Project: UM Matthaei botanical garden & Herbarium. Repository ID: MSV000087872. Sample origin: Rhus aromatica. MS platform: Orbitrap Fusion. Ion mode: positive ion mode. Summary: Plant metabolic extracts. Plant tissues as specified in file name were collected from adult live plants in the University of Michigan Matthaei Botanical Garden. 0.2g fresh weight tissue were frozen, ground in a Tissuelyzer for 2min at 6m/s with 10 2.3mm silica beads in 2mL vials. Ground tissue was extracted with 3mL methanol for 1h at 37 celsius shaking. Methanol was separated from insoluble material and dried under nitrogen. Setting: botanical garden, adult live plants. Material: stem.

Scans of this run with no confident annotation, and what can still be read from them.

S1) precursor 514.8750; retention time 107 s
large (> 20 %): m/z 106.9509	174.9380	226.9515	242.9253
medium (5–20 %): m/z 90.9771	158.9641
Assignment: Likely inorganic or metal-containing ion. Confidence 0.80.

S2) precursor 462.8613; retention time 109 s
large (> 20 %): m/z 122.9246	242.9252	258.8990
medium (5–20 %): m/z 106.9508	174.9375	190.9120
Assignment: Likely inorganic or metal-containing ion. Confidence 0.80.

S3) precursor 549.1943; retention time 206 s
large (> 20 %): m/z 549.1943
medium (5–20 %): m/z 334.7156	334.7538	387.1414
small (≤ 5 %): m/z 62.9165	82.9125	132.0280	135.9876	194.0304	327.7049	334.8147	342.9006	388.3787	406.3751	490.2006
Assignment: Ion formula probably C25H34NaO12+.

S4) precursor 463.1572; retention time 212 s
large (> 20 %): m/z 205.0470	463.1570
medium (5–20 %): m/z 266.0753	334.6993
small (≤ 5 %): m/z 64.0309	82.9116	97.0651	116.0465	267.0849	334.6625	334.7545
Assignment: [M+Na]+ of C21H28O10; best candidate, uncertain: COc1cc(C(O)C(CO)Oc2c(OC)cc(C(O)C(O)CO)cc2OC)ccc1O. Confidence 0.57.
Annotated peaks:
- 97.0651 C6H9O+
- 205.0470 C9H10NaO4+
- 266.0753 C11H15NaO6+•
- 267.0849 C11H16NaO6+
- 463.1570 C21H28NaO10+ (precursor)
Chance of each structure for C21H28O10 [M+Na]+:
- COc1cc(C(O)C(CO)Oc2c(OC)cc(C(O)C(O)CO)cc2OC)ccc1O (57%)
- something else (43%)

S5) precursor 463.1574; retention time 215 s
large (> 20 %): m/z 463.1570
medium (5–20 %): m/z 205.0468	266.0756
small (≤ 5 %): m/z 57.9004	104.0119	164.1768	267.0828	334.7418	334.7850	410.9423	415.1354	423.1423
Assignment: [M+Na]+ of C21H28O10; best candidate, uncertain: COc1cc(C(O)C(CO)Oc2c(OC)cc(C(O)C(O)CO)cc2OC)ccc1O. Confidence 0.59.
Annotated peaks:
- 205.0468 C9H10NaO4+
- 266.0756 C11H15NaO6+•
- 267.0828 C11H16NaO6+
- 415.1354 C20H24NaO8+ loss of CH4O2
- 463.1570 C21H28NaO10+ (precursor)
Chance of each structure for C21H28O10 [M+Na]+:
- COc1cc(C(O)C(CO)Oc2c(OC)cc(C(O)C(O)CO)cc2OC)ccc1O (59%)
- something else (41%)

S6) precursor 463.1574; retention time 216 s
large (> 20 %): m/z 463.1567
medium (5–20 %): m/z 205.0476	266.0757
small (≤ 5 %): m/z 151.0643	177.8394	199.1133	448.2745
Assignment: Ion formula probably C21H28NaO10+. Confidence 0.73.
Annotated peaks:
- 205.0476 C9H10NaO4+
- 266.0757 C11H15NaO6+•
- 463.1567 C21H28NaO10+ (precursor)

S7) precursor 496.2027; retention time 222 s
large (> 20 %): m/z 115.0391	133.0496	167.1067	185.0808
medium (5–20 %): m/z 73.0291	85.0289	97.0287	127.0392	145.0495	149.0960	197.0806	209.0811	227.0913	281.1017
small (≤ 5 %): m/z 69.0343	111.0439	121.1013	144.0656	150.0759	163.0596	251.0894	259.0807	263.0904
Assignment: Likely COc1cc(OC2OC(COC3OCC(O)C(O)C3O)C(O)C(O)C2O)cc(OC)c1OC or a close isomer (C20H30O13, [M+NH4]+). Confidence 0.82.
Annotated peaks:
- 73.0291 C3H5O2+
- 85.0289 C4H5O2+
- 97.0287 C5H5O2+
- 111.0439 C6H7O2+
- 115.0391 C5H7O3+
- 127.0392 C6H7O3+
- 133.0496 C5H9O4+
- 145.0495 C6H9O4+
- 149.0960 C10H13O+
- 150.0759 C5H12NO4+
- 163.0596 C6H11O5+
- 167.1067 C10H15O2+
- 185.0808 C9H13O4+
- 197.0806 C10H13O4+
- 209.0811 C11H13O4+
- 227.0913 C11H15O5+

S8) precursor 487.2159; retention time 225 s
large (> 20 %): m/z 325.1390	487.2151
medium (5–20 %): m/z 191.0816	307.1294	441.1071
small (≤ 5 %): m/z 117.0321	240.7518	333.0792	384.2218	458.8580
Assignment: Ion formula C21H36NaO11+; adduct and structure open. This ion alone may not settle the call.

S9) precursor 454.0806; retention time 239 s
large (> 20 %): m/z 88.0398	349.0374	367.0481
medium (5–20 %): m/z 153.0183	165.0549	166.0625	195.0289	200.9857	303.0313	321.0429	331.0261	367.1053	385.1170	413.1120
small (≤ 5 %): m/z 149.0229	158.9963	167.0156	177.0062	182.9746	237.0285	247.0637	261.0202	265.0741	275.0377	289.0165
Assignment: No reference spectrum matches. No confident formula. Fragments with one fitting formula: 88.0398 C3H6NO2+.

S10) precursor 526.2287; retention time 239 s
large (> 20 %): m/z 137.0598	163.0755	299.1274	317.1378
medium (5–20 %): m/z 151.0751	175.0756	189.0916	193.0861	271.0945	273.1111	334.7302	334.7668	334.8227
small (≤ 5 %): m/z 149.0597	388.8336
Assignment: Tentatively 4,7'-Epoxy-3'-methoxy-4',5,9,9'-lignanetetrol 9'-glucoside, COc1cc(C2Oc3c(O)cc(CCCO)cc3C2COC2OC(CO)C(O)C(O)C2O)ccc1O or a related isomer (C25H32O11, [M+NH4]+). Likely class: 2-arylbenzofuran flavonoids. Confidence 0.52.
Annotated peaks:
- 137.0598 C8H9O2+
- 149.0597 C9H9O2+
- 151.0751 C9H11O2+
- 163.0755 C10H11O2+
- 175.0756 C11H11O2+
- 189.0916 C12H13O2+
- 193.0861 C11H13O3+
- 273.1111 C16H17O4+
- 299.1274 C18H19O4+
- 317.1378 C18H21O5+
Chance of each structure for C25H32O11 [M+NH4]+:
- 4,7'-Epoxy-3'-methoxy-4',5,9,9'-lignanetetrol 9'-glucoside, COc1cc(C2Oc3c(O)cc(CCCO)cc3C2COC2OC(CO)C(O)C(O)C2O)ccc1O (28%)
- Massonianoside D, COc1cc(C2Oc3c(O)cc(CCCO)cc3C2CO)ccc1OC1OC(CO)C(O)C(O)C1O (4%)
- something else (68%)

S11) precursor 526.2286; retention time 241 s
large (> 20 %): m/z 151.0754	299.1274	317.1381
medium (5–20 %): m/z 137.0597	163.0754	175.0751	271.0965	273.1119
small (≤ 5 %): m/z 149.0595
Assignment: Tentatively 4,7'-Epoxy-3'-methoxy-4',5,9,9'-lignanetetrol 9'-glucoside, COc1cc(C2Oc3c(O)cc(CCCO)cc3C2COC2OC(CO)C(O)C(O)C2O)ccc1O or a related isomer (C25H32O11, [M+NH4]+). Likely class: 2-arylbenzofuran flavonoids. Confidence 0.52.
Annotated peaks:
- 137.0597 C8H9O2+
- 151.0754 C9H11O2+
- 163.0754 C10H11O2+
- 175.0751 C11H11O2+
- 271.0965 C16H15O4+
- 273.1119 C16H17O4+
- 299.1274 C18H19O4+
- 317.1381 C18H21O5+
Chance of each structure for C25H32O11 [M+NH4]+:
- 4,7'-Epoxy-3'-methoxy-4',5,9,9'-lignanetetrol 9'-glucoside, COc1cc(C2Oc3c(O)cc(CCCO)cc3C2COC2OC(CO)C(O)C(O)C2O)ccc1O (28%)
- Massonianoside D, COc1cc(C2Oc3c(O)cc(CCCO)cc3C2CO)ccc1OC1OC(CO)C(O)C(O)C1O (4%)
- something else (68%)

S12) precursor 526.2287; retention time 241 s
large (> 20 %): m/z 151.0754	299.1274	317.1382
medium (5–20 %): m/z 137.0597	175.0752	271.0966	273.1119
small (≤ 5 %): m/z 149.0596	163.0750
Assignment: Tentatively 4,7'-Epoxy-3'-methoxy-4',5,9,9'-lignanetetrol 9'-glucoside, COc1cc(C2Oc3c(O)cc(CCCO)cc3C2COC2OC(CO)C(O)C(O)C2O)ccc1O or a related isomer (C25H32O11, [M+NH4]+). Likely class: 2-arylbenzofuran flavonoids. Confidence 0.52.
Annotated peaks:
- 137.0597 C8H9O2+
- 151.0754 C9H11O2+
- 175.0752 C11H11O2+
- 271.0966 C16H15O4+
- 273.1119 C16H17O4+
- 299.1274 C18H19O4+
- 317.1382 C18H21O5+
Chance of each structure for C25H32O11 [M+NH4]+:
- 4,7'-Epoxy-3'-methoxy-4',5,9,9'-lignanetetrol 9'-glucoside, COc1cc(C2Oc3c(O)cc(CCCO)cc3C2COC2OC(CO)C(O)C(O)C2O)ccc1O (28%)
- Massonianoside D, COc1cc(C2Oc3c(O)cc(CCCO)cc3C2CO)ccc1OC1OC(CO)C(O)C(O)C1O (4%)
- something else (68%)

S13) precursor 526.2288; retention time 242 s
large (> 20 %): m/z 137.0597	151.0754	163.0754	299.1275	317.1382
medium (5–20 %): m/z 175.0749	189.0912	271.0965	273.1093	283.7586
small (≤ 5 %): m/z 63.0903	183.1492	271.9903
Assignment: Tentatively 4,7'-Epoxy-3'-methoxy-4',5,9,9'-lignanetetrol 9'-glucoside, COc1cc(C2Oc3c(O)cc(CCCO)cc3C2COC2OC(CO)C(O)C(O)C2O)ccc1O or a related isomer (C25H32O11, [M+NH4]+). Likely class: 2-arylbenzofuran flavonoids. Confidence 0.52.
Annotated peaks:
- 137.0597 C8H9O2+
- 151.0754 C9H11O2+
- 163.0754 C10H11O2+
- 175.0749 C11H11O2+
- 189.0912 C12H13O2+
- 271.0965 C16H15O4+
- 299.1275 C18H19O4+
- 317.1382 C18H21O5+
Chance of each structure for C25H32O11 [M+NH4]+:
- 4,7'-Epoxy-3'-methoxy-4',5,9,9'-lignanetetrol 9'-glucoside, COc1cc(C2Oc3c(O)cc(CCCO)cc3C2COC2OC(CO)C(O)C(O)C2O)ccc1O (28%)
- Massonianoside D, COc1cc(C2Oc3c(O)cc(CCCO)cc3C2CO)ccc1OC1OC(CO)C(O)C(O)C1O (4%)
- something else (68%)

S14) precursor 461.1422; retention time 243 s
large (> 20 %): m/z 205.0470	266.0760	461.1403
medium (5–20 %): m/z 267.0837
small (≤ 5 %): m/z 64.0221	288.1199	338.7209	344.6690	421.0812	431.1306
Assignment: C21H26NaO10+; most likely C21H26O10 as [M+Na]+. No structure assigned. Confidence 0.88.
Annotated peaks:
- 205.0470 C9H10NaO4+
- 266.0760 C11H15NaO6+•
- 267.0837 C11H16NaO6+
- 431.1306 C20H24NaO9+ loss of CH2O
- 461.1403 C21H26NaO10+ (precursor)
Chance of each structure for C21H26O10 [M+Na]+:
- COc1cc(C(=O)C(CO)Oc2c(OC)cc(C(O)C(O)CO)cc2OC)ccc1O (in silico) (23%)
- something else (77%)

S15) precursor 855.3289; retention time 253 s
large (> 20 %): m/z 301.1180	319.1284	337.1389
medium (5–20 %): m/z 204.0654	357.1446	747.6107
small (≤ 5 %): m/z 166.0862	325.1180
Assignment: C41H51N4O16+; most likely C41H50N4O16 as [M+H]+. No structure assigned. Confidence 0.76.
Annotated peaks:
- 204.0654 C11H10NO3+
- 301.1180 C16H17N2O4+
- 319.1284 C16H19N2O5+
- 325.1180 C18H17N2O4+
- 337.1389 C16H21N2O6+
- 357.1446 C19H21N2O5+
